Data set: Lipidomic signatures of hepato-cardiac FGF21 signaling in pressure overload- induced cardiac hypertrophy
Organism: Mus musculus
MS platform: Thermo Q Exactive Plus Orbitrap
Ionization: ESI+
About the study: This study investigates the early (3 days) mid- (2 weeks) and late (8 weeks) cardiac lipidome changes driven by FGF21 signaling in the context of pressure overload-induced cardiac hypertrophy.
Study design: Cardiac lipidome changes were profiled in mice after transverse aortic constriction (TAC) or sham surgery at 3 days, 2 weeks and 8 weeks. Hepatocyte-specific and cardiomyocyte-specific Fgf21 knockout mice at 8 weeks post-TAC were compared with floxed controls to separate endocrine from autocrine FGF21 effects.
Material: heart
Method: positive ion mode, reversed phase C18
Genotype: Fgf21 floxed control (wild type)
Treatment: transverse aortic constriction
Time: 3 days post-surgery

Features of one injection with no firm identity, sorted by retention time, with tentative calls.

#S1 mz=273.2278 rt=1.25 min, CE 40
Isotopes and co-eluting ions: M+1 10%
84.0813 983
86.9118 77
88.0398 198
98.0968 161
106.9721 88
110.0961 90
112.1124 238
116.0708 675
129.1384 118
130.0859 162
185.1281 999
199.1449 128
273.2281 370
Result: C13H29N4O2+; most likely C13H28N4O2 as [M+H]+. No structure assigned. Estimated probability 0.78.
Peak assignments: 84.0813: C5H10N+ (loss of C8H19N3O2); 88.0398: C3H6NO2+ (loss of C10H23N3); 98.0968: C6H12N+ (loss of C7H17N3O2); 110.0961: C7H12N+ (loss of C6H17N3O2); 112.1124: C7H14N+ (loss of C6H15N3O2); 116.0708: C5H10NO2+ (loss of C8H19N3); 129.1384: C7H17N2+ (loss of C6H12N2O2); 130.0859: C6H12NO2+ (loss of C7H17N3); 185.1281: C9H17N2O2+ (loss of C4H12N2); 199.1449: C10H19N2O2+ (loss of C3H10N2); 273.2281: C13H29N4O2+ (precursor)

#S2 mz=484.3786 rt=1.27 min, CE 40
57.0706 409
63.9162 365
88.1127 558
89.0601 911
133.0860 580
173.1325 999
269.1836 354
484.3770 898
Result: Best ion formula, uncertain: C31H50NO3+. Estimated probability 0.68.
Peak assignments: 57.0706: C4H9+; 88.1127: C5H14N+; 173.1325: C13H17+; 484.3770: C31H50NO3+ (precursor)

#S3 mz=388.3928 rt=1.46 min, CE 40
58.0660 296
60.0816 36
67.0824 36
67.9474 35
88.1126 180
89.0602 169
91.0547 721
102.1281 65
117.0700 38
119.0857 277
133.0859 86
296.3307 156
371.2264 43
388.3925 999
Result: Likely N-Benzyldimethylstearyl ammonium, CCCCCCCCCCCCCCCCCC[N+](C)(C)Cc1ccccc1 or a close isomer (C27H50N, [M]+). Class: Benzene and substituted derivatives. Estimated probability 0.80. The spectrum may be mixed.
Chance of each structure for C27H50N [M]+: N-Benzyldimethylstearyl ammonium, CCCCCCCCCCCCCCCCCC[N+](C)(C)Cc1ccccc1: 0.80; hexadecyl-dimethyl-(1-phenylpropan-2-yl)azanium, CCCCCCCCCCCCCCCC[N+](C)(C)C(C)Cc1ccccc1: 0.12; none of these: 0.08
Peak assignments: 58.0660: C3H8N+; 60.0816: C3H10N+; 88.1126: C5H14N+; 91.0547: C7H7+; 102.1281: C6H16N+; 117.0700: C9H9+; 119.0857: C9H11+; 296.3307: C20H42N+ (loss of C7H8); 388.3925: C27H50N+ (precursor)

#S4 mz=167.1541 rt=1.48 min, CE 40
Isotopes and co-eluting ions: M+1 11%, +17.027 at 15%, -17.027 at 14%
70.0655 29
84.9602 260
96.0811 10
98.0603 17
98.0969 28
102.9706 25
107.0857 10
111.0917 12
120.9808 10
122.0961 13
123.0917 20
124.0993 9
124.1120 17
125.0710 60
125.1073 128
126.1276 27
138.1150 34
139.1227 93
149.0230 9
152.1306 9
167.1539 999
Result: Composition C10H19N2+; not identified further. Estimated probability 0.99.
Peak assignments: 70.0655: C4H8N+ (loss of C6H11N); 98.0969: C6H12N+ (loss of C4H7N); 111.0917: C6H11N2+ (loss of C4H8); 122.0961: C8H12N+ (loss of C2H7N); 123.0917: C7H11N2+ (loss of C3H8); 124.1120: C8H14N+ (loss of C2H5N); 125.1073: C7H13N2+ (loss of C3H6); 126.1276: C8H16N+ (loss of C2H3N); 139.1227: C8H15N2+ (loss of C2H4); 167.1539: C10H19N2+ (precursor)

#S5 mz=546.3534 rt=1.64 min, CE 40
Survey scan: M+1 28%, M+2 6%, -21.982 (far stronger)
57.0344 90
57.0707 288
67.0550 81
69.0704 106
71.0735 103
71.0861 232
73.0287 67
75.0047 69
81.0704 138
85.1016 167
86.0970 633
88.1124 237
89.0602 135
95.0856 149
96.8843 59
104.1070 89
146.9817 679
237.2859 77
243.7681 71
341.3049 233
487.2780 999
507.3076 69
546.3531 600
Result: Composition C26H54NNaO7P+; not identified further. Estimated probability 1.00.
Peak assignments: 57.0344: C3H5O+; 57.0707: C4H9+; 67.0550: C5H7+; 69.0704: C5H9+; 71.0861: C5H11+; 73.0287: C3H5O2+; 81.0704: C6H9+; 85.1016: C6H13+; 86.0970: C5H12N+; 88.1124: C5H14N+; 95.0856: C7H11+; 104.1070: C5H14NO+; 146.9817: C2H5NaO4P+; 341.3049: C21H41O3+; 546.3531: C26H54NNaO7P+ (precursor)

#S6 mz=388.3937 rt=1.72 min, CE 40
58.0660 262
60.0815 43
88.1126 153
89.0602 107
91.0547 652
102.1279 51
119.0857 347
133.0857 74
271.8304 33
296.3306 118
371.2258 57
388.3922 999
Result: Fragments with one fitting formula: 119.0857 C9H11+, 102.1279 C6H16N+, 91.0547 C7H7+, 89.0602 C4H9O2+, 88.1126 C5H14N+, 60.0815 C3H10N+, 58.0660 C3H8N+. Commonly read as 91.0547 (benzyl or tropylium), 89.0602 (polyethylene glycol unit), though other structures fit. The spectrum may be mixed.

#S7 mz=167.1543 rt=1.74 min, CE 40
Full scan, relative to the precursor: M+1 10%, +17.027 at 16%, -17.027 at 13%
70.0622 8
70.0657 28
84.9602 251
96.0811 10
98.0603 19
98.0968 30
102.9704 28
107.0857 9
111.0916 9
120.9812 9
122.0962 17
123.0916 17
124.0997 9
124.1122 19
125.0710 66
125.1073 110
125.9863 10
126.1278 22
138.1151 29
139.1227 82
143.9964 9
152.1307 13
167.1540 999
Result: Composition C10H19N2+; not identified further.

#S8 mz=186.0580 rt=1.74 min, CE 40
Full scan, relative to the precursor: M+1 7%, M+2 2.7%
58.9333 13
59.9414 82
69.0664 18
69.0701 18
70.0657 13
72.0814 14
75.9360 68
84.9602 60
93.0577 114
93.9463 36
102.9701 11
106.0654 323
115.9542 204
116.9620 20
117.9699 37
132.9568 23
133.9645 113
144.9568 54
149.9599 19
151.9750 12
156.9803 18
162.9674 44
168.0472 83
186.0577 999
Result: Best ion formula, uncertain: C8H12NO2S+. This spectrum alone may not be enough to confirm it.

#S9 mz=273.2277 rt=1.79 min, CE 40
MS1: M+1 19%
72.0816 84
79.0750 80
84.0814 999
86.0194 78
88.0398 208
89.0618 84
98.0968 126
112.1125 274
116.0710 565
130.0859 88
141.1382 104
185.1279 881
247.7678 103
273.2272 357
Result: C13H29N4O2+; most likely C13H28N4O2 as [M+H]+. No structure assigned. Estimated probability 0.77.
Peak assignments: 72.0816: C4H10N+; 84.0814: C5H10N+ (loss of C8H19N3O2); 88.0398: C3H6NO2+ (loss of C10H23N3); 98.0968: C6H12N+ (loss of C7H17N3O2); 112.1125: C7H14N+ (loss of C6H15N3O2); 116.0710: C5H10NO2+ (loss of C8H19N3); 130.0859: C6H12NO2+ (loss of C7H17N3); 141.1382: C8H17N2+ (loss of C5H12N2O2); 185.1279: C9H17N2O2+ (loss of C4H12N2); 273.2272: C13H29N4O2+ (precursor)

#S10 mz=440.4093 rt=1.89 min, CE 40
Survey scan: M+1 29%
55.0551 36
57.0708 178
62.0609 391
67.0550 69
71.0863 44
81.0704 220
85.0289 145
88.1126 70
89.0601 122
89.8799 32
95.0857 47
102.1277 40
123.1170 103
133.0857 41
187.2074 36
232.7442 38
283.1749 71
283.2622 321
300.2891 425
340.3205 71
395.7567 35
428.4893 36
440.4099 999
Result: C27H54NO3+; most likely C27H53NO3 as [M+H]+. No structure assigned. A better scan would help confirm this. Estimated probability 0.91.
Chance of each structure for C27H53NO3 [M+H]+: CCCCCCCCCCCCCCCC(=O)OCCN1C(C)(C)CC(O)CC1(C)C (in silico): 0.18; none of these: 0.82
Peak assignments: 55.0551: C4H7+; 57.0708: C4H9+; 62.0609: C2H8NO+; 67.0550: C5H7+; 71.0863: C5H11+; 81.0704: C6H9+; 85.0289: C4H5O2+; 88.1126: C5H14N+; 95.0857: C7H11+; 102.1277: C6H16N+; 123.1170: C9H15+; 300.2891: C18H38NO2+ (loss of C9H16O); 340.3205: C21H42NO2+ (loss of C6H12O); 440.4099: C27H54NO3+ (precursor)

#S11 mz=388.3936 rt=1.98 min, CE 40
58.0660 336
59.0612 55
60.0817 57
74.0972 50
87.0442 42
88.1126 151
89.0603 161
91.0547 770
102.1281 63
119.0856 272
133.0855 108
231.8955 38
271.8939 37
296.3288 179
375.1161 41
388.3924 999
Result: Likely N-Benzyldimethylstearyl ammonium, CCCCCCCCCCCCCCCCCC[N+](C)(C)Cc1ccccc1 or a close isomer (C27H50N, [M]+). Class: Benzene and substituted derivatives. Estimated probability 0.80. The spectrum may be mixed.
Chance of each structure for C27H50N [M]+: N-Benzyldimethylstearyl ammonium, CCCCCCCCCCCCCCCCCC[N+](C)(C)Cc1ccccc1: 0.80; hexadecyl-dimethyl-(1-phenylpropan-2-yl)azanium, CCCCCCCCCCCCCCCC[N+](C)(C)C(C)Cc1ccccc1: 0.12; none of these: 0.08
Peak assignments: 58.0660: C3H8N+; 60.0817: C3H10N+; 74.0972: C4H12N+; 88.1126: C5H14N+; 91.0547: C7H7+; 102.1281: C6H16N+; 119.0856: C9H11+; 388.3924: C27H50N+ (precursor)

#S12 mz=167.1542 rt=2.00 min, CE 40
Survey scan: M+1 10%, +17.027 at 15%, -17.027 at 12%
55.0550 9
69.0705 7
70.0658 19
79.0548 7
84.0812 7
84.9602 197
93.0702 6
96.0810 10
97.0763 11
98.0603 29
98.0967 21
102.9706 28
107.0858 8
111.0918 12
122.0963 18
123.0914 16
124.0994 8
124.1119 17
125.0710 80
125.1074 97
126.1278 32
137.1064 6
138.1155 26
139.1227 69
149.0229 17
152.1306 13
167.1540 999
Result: Composition C10H19N2+; not identified further.

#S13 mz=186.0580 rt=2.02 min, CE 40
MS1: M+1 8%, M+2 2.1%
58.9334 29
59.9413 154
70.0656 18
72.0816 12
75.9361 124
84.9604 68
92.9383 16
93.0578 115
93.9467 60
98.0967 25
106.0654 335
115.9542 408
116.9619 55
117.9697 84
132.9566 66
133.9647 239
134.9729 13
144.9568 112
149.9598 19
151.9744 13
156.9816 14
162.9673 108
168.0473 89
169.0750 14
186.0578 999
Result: Best ion formula, uncertain: C8H12NO2S+. This spectrum alone may not be enough to confirm it.

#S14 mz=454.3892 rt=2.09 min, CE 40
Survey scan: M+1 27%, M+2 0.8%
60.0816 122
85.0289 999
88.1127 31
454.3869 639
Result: Tentative formulas, best first: C27H52NO4+ 0.88. Under C27H52NO4+: fragment formulas: 85.0289 C4H5O2+, 60.0816 C3H10N+.

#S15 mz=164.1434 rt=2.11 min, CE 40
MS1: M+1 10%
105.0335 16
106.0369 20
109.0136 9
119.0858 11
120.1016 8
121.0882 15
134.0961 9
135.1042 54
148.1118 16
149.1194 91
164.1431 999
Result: Best ion formula, uncertain: C11H18N+. This ion alone may not settle the call. Estimated probability 0.86.
Peak assignments: 119.0858: C9H11+ (loss of C2H7N); 121.0882: C8H11N+•; 134.0961: C9H12N+ (loss of C2H6); 135.1042: C9H13N+•; 148.1118: C10H14N+ (loss of CH4); 149.1194: C10H15N+•; 164.1431: C11H18N+ (precursor)

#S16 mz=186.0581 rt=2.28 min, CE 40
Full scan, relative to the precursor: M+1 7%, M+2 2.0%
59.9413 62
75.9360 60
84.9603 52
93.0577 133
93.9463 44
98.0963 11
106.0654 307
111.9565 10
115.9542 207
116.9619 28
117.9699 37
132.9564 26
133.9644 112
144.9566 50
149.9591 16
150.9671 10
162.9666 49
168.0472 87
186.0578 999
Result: Best ion formula, uncertain: C8H12NO2S+. This spectrum alone may not be enough to confirm it.
